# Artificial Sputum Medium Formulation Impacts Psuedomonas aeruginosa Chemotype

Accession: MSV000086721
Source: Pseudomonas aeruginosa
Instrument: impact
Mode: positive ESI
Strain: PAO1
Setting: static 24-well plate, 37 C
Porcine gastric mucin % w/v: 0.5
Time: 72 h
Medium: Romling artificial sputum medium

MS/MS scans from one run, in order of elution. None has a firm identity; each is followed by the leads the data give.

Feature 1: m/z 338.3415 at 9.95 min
strong (>30%): 69.0704 [C5H9+] 83.0867 93.0706 [C7H9+] 95.0861 [C7H11+] 97.0654 [C6H9O+] 97.1013 [C7H13+] 100.0767 107.0851 [C8H11+] 109.1010 [C8H13+] 111.0803 [C7H11O+] 114.0918 [C6H12NO+] 121.1003 [C9H13+] 128.1064 [C7H14NO+] 135.1163 [C10H15+] 149.1327 [C11H17+ (C11H27NO lost)] 303.3055 [C22H39+ (H2O + NH3 lost)] 321.3159 [C22H41O+ (NH3 lost)] 338.3404 [C22H44NO+ (precursor)]
Interpretation: Ion C22H44NO+, likely [M+H]+ of C22H43NO; structure open. Likely class: Fatty Acyls.

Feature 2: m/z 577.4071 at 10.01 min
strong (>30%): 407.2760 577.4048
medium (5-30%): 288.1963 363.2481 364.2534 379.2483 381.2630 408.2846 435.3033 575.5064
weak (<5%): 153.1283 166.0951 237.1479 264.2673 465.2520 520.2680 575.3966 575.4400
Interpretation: No confident formula. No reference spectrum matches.

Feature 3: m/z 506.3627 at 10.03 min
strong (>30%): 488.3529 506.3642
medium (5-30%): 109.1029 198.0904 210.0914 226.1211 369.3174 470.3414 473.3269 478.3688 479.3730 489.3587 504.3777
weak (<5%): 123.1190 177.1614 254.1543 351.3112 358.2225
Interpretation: Precursor loses H2O to 488.3529, CO to 478.3688, 2 H2O to 470.3414. No confident formula. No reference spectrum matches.

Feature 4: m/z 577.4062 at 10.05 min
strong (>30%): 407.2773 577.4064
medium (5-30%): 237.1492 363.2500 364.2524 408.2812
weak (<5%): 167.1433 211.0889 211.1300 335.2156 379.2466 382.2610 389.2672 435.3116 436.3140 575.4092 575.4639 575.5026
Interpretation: Low-mass fragments fit 167.1433 C11H19O+. No confident formula. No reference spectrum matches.

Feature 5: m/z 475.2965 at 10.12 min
strong (>30%): 251.0469 [C12H12O4P+] 307.1089 [C16H20O4P+ (C12H24 lost)] 363.1725 [C20H28O4P+ (C8H16 lost)]
medium (5-30%): 147.1149 153.0699 [C12H9+] 210.0789 226.2212 236.0924 252.0504 308.1145 364.1742 419.2346 [C24H36O4P+ (C4H8 lost)] 420.2391 473.3127
weak (<5%): 309.2888 356.9429 473.3985 475.3023 [C28H44O4P+ (precursor)]
Interpretation: Tentatively bis(2,4-ditert-butylphenyl) hydrogen phosphate, CC(C)(C)c1ccc(OP(=O)(O)Oc2ccc(C(C)(C)C)cc2C(C)(C)C)c(C(C)(C)C)c1 (C28H43O4P, [M+H]+). Likely class: Organic phosphoric acids and derivatives. A better scan would help confirm this.
Structure candidates for C28H43O4P [M+H]+, most likely first: bis(2,4-ditert-butylphenyl) hydrogen phosphate, CC(C)(C)c1ccc(OP(=O)(O)Oc2ccc(C(C)(C)C)cc2C(C)(C)C)c(C(C)(C)C)c1 (0.52); other (0.48)

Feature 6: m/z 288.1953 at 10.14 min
strong (>30%): 175.0623 [C10H9NO2+•] 288.1954 [C18H26NO2+ (precursor)]
medium (5-30%): 176.0645 186.0543 188.0688
weak (<5%): 77.0399 85.0286 132.0785 146.0600 [C9H8NO+ (C9H18O lost)] 147.0662 148.0727 174.0538 186.0906 187.0587 189.0745 202.0864 [C12H12NO2+ (C6H14 lost)] 242.2414 286.1845
Interpretation: Ion formula C18H26NO2+; adduct and structure open. A better scan would help confirm this.

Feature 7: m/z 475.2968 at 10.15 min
strong (>30%): 251.0464 [C12H12O4P+] 307.1091 [C16H20O4P+ (C12H24 lost)] 363.1728 [C20H28O4P+ (C8H16 lost)]
medium (5-30%): 252.0492 308.1136 364.1739 419.2368
weak (<5%): 147.1161 [C11H15+] 196.1683 209.0686 210.0792 211.0868 250.0533 309.1172 365.1766 420.2325 473.2377 473.3413
Interpretation: Ion C28H44O4P+, likely [M+H]+ of C28H43O4P; structure open. Likely class: Organic phosphoric acids and derivatives.
Structure candidates for C28H43O4P [M+H]+, most likely first: bis(2,4-ditert-butylphenyl) hydrogen phosphate, CC(C)(C)c1ccc(OP(=O)(O)Oc2ccc(C(C)(C)C)cc2C(C)(C)C)c(C(C)(C)C)c1 (0.30); bis(2,6-ditert-butylphenyl) hydrogen phosphate, CC(C)(C)c1cccc(C(C)(C)C)c1OP(=O)(O)Oc1c(C(C)(C)C)cccc1C(C)(C)C (0.07); CC(C)(C)CC(C)(C)c1ccc(OP(=O)(O)Oc2ccc(C(C)(C)CC(C)(C)C)cc2)cc1 (0.04); bis(3,5-ditert-butylphenyl) hydrogen phosphate, CC(C)(C)c1cc(OP(=O)(O)Oc2cc(C(C)(C)C)cc(C(C)(C)C)c2)cc(C(C)(C)C)c1 (0.03); other (0.56)

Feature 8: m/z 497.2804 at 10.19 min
strong (>30%): 242.1541 [C16H20NO+] 497.2808 [C24H41N4O5S+ (precursor)]
medium (5-30%): 159.0687 232.1330 [C14H18NO2+] 233.1384 243.1570 260.1645 [C16H22NO2+] 261.1677 272.1850 [C14H26NO4+] 441.2162 [C20H33N4O5S+ (C4H8 lost)] 495.3664
weak (<5%): 109.1055 151.0502 162.0647 240.1403 258.1540 296.2048 [C17H30NOS+] 495.4014
Interpretation: Tentatively Cc1c(C)c(S(=O)(=O)NC(N)=NCCCC(N)C(=O)OC(C)(C)C)c(C)c2c1OC(C)(C)CC2 (C24H40N4O5S, [M+H]+). A better scan would help confirm this.
Structure candidates for C24H40N4O5S [M+H]+, most likely first: Cc1c(C)c(S(=O)(=O)NC(N)=NCCCC(N)C(=O)OC(C)(C)C)c(C)c2c1OC(C)(C)CC2 (0.55); other (0.45)
